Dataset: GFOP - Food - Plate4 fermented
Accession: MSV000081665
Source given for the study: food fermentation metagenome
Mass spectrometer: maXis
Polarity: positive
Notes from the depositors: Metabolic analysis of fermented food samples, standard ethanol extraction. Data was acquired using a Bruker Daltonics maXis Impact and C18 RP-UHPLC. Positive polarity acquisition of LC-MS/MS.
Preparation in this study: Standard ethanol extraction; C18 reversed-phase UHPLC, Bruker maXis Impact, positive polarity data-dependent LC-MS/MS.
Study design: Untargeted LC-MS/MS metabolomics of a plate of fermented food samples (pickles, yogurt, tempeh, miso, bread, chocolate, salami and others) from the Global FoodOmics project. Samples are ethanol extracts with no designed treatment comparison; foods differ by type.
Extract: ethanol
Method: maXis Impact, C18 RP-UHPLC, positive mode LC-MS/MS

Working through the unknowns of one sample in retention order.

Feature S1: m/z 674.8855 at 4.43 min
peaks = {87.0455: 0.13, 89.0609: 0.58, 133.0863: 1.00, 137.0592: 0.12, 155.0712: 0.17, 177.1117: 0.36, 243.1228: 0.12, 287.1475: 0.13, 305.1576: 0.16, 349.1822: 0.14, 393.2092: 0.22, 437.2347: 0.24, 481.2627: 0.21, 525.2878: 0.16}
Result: Low-mass fragments fit 155.0712 C8H11O3+. No formula scored well. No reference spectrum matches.

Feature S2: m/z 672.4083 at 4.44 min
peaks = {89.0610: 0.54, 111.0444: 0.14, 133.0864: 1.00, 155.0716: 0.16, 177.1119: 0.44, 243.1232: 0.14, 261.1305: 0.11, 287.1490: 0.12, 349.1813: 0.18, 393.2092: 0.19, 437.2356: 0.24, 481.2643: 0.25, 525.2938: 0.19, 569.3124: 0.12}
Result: Low-mass fragments fit 111.0444 C6H7O2+. No formula scored well. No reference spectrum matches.

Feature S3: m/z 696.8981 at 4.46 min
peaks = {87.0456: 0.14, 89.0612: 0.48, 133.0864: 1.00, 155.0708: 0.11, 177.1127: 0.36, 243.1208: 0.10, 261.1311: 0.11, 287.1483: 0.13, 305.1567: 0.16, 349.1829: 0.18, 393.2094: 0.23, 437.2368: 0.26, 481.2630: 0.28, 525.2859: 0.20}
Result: Low-mass fragments fit 155.0708 C8H11O3+. No formula scored well. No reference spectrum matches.

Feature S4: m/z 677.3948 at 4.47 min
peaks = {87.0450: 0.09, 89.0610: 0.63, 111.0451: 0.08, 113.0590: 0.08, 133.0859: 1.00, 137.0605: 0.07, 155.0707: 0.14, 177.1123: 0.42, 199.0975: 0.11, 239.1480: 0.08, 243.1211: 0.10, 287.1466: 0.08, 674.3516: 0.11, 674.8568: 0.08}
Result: Low-mass fragments fit 155.0707 C8H11O3+, 137.0605 C8H9O2+. No formula scored well. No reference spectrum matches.

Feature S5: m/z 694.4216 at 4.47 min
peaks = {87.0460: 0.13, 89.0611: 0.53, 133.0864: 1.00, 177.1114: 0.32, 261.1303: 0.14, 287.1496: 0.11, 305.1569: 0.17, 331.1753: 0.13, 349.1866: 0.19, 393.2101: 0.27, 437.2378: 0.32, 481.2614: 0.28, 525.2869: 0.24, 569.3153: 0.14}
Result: Tentative composition C30H64NO16+. This spectrum alone may not be enough to confirm it.

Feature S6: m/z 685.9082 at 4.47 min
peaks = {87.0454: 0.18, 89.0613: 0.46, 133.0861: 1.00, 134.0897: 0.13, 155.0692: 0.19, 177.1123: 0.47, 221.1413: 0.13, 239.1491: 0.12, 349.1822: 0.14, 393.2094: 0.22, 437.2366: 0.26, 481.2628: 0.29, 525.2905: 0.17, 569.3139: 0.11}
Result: No formula scored well. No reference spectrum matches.

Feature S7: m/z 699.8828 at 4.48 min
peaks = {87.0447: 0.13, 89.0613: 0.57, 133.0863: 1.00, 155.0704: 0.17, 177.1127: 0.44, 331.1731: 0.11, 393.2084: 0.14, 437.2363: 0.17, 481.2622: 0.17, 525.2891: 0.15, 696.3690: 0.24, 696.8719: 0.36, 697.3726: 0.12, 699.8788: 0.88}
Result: Low-mass fragments fit 155.0704 C8H11O3+, 87.0447 C4H7O2+. No formula scored well. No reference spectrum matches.

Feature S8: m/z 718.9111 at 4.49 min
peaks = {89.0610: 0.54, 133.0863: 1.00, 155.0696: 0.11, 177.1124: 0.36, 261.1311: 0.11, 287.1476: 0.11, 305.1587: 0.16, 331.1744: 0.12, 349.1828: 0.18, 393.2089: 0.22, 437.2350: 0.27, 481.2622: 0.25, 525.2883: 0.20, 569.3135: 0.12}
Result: No formula scored well. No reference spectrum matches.
